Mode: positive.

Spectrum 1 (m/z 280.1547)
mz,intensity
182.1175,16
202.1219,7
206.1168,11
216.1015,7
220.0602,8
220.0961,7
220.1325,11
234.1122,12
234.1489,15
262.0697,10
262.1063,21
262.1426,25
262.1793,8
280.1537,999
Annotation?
Ion formula C15H22NO4+; adduct and structure open. This scan alone may not settle the call. Retention time: 1.9 min.

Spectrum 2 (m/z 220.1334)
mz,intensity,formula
160.0760,7,C10H10NO+ loss of C3H8O
174.0917,29,C11H12NO+ loss of C2H6O
174.1283,6,C12H16N+ loss of CH2O2
176.1070,12,C11H14NO+ loss of C2H4O
178.0866,6,C10H12NO2+ loss of C3H6
188.0568,23,
192.0657,10,
192.1021,19,C11H14NO2+ loss of C2H4
196.9043,8,
196.9322,10,
202.0868,16,
202.1229,16,C13H16NO+ loss of H2O
214.9149,8,
220.1336,999,precursor
What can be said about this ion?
Likely formula C13H17NO2 ([M+H]+, ion C13H18NO2+). (p = 0.73). Retention time: 1.9 min.

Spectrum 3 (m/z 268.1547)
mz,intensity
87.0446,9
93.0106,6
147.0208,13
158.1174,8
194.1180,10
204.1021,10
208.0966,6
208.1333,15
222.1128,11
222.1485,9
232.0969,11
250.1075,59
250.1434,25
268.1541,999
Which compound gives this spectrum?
Ion formula probably C14H22NO4+. Retention time: 1.9 min.

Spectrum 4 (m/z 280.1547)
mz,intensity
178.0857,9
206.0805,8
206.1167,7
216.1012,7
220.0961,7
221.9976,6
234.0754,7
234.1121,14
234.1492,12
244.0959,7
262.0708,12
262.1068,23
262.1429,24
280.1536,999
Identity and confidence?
Ion formula C15H22NO4+; adduct and structure open. This scan alone may not settle the call. Retention time: 1.7 min.

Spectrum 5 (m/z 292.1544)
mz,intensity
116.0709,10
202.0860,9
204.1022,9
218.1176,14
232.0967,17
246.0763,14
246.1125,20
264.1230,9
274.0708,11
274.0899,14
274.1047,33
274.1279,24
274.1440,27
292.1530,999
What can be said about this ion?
Mass differences fit H2O to 274.1440, C2H4 to 264.1230, C2H6O to 246.1125. Small ions: 116.0709 C5H10NO2+. No confident formula. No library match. Retention time: 2.0 min.

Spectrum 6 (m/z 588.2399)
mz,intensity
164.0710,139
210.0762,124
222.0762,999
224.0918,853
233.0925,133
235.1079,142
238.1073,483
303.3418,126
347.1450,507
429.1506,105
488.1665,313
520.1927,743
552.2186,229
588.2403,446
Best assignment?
Formula candidates: C25H38N3O13+, score 0.09. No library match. Retention time: 2.0 min.

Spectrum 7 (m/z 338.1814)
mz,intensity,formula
58.0657,246,C3H8N+
88.0761,167,C4H10NO+
118.0862,191,C5H12NO2+
144.1021,390,C7H14NO2+
160.0964,317,
219.9182,273,
274.1292,320,C12H20NO6+ loss of C2H8O2
292.0811,346,
292.1166,206,
306.1547,999,C13H24NO7+ loss of CH4O
320.0744,261,
320.1087,331,
320.1485,245,
320.1674,320,
Identity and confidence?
Ion formula probably C14H28NO8+. (p = 0.68). Retention time: 1.5 min.

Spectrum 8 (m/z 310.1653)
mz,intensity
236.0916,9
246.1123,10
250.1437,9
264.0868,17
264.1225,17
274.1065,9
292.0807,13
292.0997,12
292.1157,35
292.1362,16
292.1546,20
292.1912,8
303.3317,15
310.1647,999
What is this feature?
Mass differences fit H2O to 292.1546. No confident formula. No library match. Retention time: 1.6 min.

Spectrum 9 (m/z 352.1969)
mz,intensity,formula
74.0607,430,C3H8NO+
88.0762,152,C4H10NO+
98.0602,130,C5H8NO+
112.0761,235,C6H10NO+
118.0866,999,C5H12NO2+
132.1022,218,C6H14NO2+
142.0858,101,C7H12NO2+
156.1015,100,C8H14NO2+
174.1128,409,C8H16NO3+
320.1703,228,C14H26NO7+ loss of CH4O
334.0905,121,
334.1282,113,
334.1645,91,
352.1947,559,precursor
Which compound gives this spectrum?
Likely formula C15H29NO8 ([M+H]+, ion C15H30NO8+). This scan alone may not settle the call. (p = 0.88). Retention time: 2.0 min.

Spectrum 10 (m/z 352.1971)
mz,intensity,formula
74.0608,138,C3H8NO+
88.0764,169,C4H10NO+
98.0605,64,C5H8NO+
112.0759,125,C6H10NO+
118.0868,177,C5H12NO2+
132.1022,244,C6H14NO2+
174.1127,999,C8H16NO3+
220.1120,87,
231.0427,82,
303.3455,75,
320.1711,217,C14H26NO7+ loss of CH4O
334.0909,129,
334.1284,99,
352.1935,441,
Annotation?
Likely formula C15H29NO8 ([M+H]+, ion C15H30NO8+). (p = 0.76). Retention time: 1.8 min.

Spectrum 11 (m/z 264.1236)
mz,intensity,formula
190.0865,19,C11H12NO2+ loss of C3H6O2
204.0655,8,C11H10NO3+ loss of C3H8O
204.1020,15,C12H14NO2+ loss of C2H4O2
208.0971,19,C11H14NO3+ loss of C3H4O
218.0809,11,
218.1178,25,C13H16NO2+ loss of CH2O2
220.1336,16,C13H18NO2+ loss of CO2
236.0917,17,C12H14NO4+ loss of C2H4
241.0652,10,
246.0750,13,
246.1120,44,
246.1480,14,
247.1076,10,
264.1226,999,precursor
What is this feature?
Ion formula C14H18NO4+; adduct and structure open. (p = 0.96). Retention time: 1.5 min.

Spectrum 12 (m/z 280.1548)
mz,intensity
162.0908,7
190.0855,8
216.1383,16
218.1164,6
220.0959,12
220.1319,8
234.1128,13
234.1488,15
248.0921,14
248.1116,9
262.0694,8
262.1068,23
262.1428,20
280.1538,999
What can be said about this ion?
Ion formula C15H22NO4+; adduct and structure open. This scan alone may not settle the call. Retention time: 1.5 min.

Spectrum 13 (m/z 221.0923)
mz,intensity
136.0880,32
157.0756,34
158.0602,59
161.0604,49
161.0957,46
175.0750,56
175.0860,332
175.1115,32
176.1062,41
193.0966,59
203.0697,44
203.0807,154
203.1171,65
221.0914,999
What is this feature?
Ion formula C11H13N2O3+; adduct and structure open. This scan alone may not settle the call. Retention time: 1.8 min.

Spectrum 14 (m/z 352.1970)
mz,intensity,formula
74.0607,434,C3H8NO+
98.0602,271,C5H8NO+
112.0758,166,C6H10NO+
118.0866,999,C5H12NO2+
132.1017,209,C6H14NO2+
142.0861,173,C7H12NO2+
160.0965,185,C7H14NO3+
174.1127,675,C8H16NO3+
288.0855,172,
306.0955,278,
320.1697,455,
334.0907,243,
334.1278,341,
334.1642,248,
Annotation?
Likely formula C15H29NO8 ([M+H]+, ion C15H30NO8+). This scan alone may not settle the call. (p = 0.73). Retention time: 1.9 min.

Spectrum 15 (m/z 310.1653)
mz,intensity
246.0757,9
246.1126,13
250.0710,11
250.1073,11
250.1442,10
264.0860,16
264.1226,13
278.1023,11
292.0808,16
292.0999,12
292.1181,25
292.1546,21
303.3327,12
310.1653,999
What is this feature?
Ion formula probably C16H24NO5+. This ion alone may not settle the call. Retention time: 1.7 min.

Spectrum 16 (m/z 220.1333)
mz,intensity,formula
136.0618,30,
146.0966,7,C10H12N+ loss of C3H6O2
160.0759,10,C10H10NO+ loss of C3H8O
174.0914,18,C11H12NO+ loss of C2H6O
176.1072,7,C11H14NO+ loss of C2H4O
178.0863,10,C10H12NO2+ loss of C3H6
192.0658,12,
192.1020,21,C11H14NO2+ loss of C2H4
196.9039,13,
196.9326,9,
202.0863,19,
202.1224,18,C13H16NO+ loss of H2O
214.9143,13,
220.1333,999,precursor
Which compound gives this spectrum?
Ion formula C13H18NO2+; adduct and structure open. (p = 0.94). Retention time: 2.1 min.

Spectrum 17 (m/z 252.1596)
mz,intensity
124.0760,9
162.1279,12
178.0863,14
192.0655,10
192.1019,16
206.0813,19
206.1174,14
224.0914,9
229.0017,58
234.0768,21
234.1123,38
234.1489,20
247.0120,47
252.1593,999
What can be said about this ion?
Ion formula probably C14H22NO3+. Retention time: 1.9 min.

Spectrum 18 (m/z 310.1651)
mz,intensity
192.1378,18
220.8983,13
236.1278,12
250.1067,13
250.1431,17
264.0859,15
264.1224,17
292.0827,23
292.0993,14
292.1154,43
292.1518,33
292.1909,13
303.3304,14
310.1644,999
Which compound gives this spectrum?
Ion formula probably C16H24NO5+. This ion alone may not settle the call. Retention time: 1.8 min.

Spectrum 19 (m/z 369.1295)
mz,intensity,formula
211.1077,45,C10H15N2O3+
219.1646,55,
247.1076,40,C13H15N2O3+
275.1029,56,C14H15N2O4+ loss of C2H6O4
291.0974,77,
303.3346,65,
305.1137,65,C15H17N2O5+ loss of CH2O2 + H2O
319.0923,95,
323.1251,46,C15H19N2O6+ loss of CH2O2
333.1085,66,C16H17N2O6+ loss of 2 H2O
337.1032,197,C15H17N2O7+ loss of CH4O
351.1190,422,C16H19N2O7+ loss of H2O
351.1562,50,
369.1295,999,precursor
Annotation?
Likely formula C16H20N2O8 ([M+H]+, ion C16H21N2O8+). (p = 0.82). Retention time: 2.0 min.

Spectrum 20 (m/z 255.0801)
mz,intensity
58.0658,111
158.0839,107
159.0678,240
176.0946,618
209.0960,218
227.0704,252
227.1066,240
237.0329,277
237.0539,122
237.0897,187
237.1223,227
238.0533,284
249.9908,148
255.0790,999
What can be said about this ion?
Ion formula C11H15N2O3S+; adduct and structure open. Retention time: 2.1 min.

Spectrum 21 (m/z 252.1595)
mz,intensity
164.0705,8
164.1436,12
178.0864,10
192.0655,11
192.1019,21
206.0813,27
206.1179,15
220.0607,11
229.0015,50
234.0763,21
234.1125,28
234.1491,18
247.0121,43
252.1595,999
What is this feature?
Ion formula probably C14H22NO3+. Retention time: 2.1 min.

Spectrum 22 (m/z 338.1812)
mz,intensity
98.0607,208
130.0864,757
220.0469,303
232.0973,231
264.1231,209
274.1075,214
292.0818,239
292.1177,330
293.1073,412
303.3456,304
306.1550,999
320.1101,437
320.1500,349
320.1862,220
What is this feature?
Ion formula probably C14H28NO8+. This spectrum alone may not be enough to confirm it. Retention time: 2.1 min.

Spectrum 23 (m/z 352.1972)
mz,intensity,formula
88.0759,122,C4H10NO+
112.0756,86,C6H10NO+
132.1015,146,C6H14NO2+
142.0858,97,C7H12NO2+
156.1017,73,C8H14NO2+
160.0965,99,C7H14NO3+
174.1125,999,C8H16NO3+
288.0866,74,
303.3365,147,
320.1711,244,C14H26NO7+ loss of CH4O
334.0904,179,
334.1261,104,
334.1637,117,
352.1935,543,
What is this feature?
Likely formula C15H29NO8 ([M+H]+, ion C15H30NO8+). (p = 0.77). Retention time: 1.5 min.

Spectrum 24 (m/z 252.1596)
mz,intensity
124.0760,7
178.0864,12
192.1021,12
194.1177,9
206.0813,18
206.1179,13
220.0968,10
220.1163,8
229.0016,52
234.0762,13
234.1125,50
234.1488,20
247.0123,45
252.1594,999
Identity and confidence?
Ion formula probably C14H22NO3+. Retention time: 1.8 min.

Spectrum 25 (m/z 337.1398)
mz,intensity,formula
162.1129,20,C7H16NO3+
163.1160,20,
205.0976,22,C11H13N2O2+
273.1246,22,C15H17N2O3+ loss of CH2O2 + H2O
277.1194,22,C14H17N2O4+ loss of C2H4O2
291.0982,35,C14H15N2O5+ loss of C2H6O
291.1342,30,C15H19N2O4+ loss of CH2O2
301.1194,34,C16H17N2O4+ loss of 2 H2O
305.1798,23,
309.1096,20,C14H17N2O6+ loss of C2H4
319.0950,62,
319.1294,157,C16H19N2O5+ loss of H2O
319.1632,61,
337.1404,999,precursor
What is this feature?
Ion formula probably C16H21N2O6+. (p = 0.85). Retention time: 1.8 min.

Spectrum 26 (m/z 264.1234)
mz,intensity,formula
178.0863,14,C10H12NO2+ loss of C4H6O2
190.0862,15,C11H12NO2+ loss of C3H6O2
196.0970,15,C10H14NO3+ loss of C4H4O
202.1222,10,
204.1022,16,C12H14NO2+ loss of C2H4O2
218.0811,17,C12H12NO3+ loss of C2H6O
218.1179,34,C13H16NO2+ loss of CH2O2
220.1346,12,C13H18NO2+ loss of CO2
232.0964,10,
236.1279,16,
246.0760,15,
246.1118,50,
246.1487,21,
264.1228,999,precursor
What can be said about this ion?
Ion formula C14H18NO4+; adduct and structure open. This scan alone may not settle the call. (p = 0.95). Retention time: 1.8 min.

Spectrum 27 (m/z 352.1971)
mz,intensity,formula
118.0868,137,C5H12NO2+
132.1024,123,C6H14NO2+
160.0972,140,C7H14NO3+
174.1126,999,C8H16NO3+
219.0509,166,
231.0439,218,
260.0915,161,
303.3295,193,
303.3495,122,
306.0974,145,
320.1707,247,C14H26NO7+ loss of CH4O
334.0896,316,
334.1302,259,
334.1644,148,
What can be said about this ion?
Likely formula C15H29NO8 ([M+H]+, ion C15H30NO8+). This scan alone may not settle the call. (p = 0.73). Retention time: 1.6 min.

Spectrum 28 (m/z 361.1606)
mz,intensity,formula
196.0827,37,C6H14NO6+
221.1474,30,
244.1053,43,C10H16N2O5+•
269.1133,208,C12H17N2O5+ loss of C3H8O3
296.1001,71,C13H16N2O6+•
297.1091,29,C13H17N2O6+ loss of C2H8O2
303.3324,28,
315.1182,28,
317.1494,30,
328.1269,97,C14H20N2O7+•
343.0920,26,
343.1322,54,
346.1373,80,C14H22N2O8+•
361.1602,999,precursor
Annotation?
Likely formula C15H24N2O8 ([M+H]+, ion C15H25N2O8+). Class: Carboxylic acids and derivatives. (p = 0.89). Retention time: 2.0 min.

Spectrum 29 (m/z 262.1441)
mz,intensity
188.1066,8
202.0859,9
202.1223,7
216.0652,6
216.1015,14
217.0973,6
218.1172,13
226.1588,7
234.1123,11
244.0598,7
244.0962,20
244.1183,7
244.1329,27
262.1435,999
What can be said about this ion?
Ion formula C15H20NO3+; adduct and structure open. This ion alone may not settle the call. Retention time: 1.9 min.

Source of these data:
Listed for the study as a whole: Synechococcus, environmental samples
MS platform: Orbitrap QExactive HF
Preparation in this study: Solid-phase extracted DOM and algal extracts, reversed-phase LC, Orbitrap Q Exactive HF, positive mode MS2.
This injection: material: marine DOM
Title: DOM Interlab-LCMS 2021 - lab15
Tags: DOM, Interlab Study
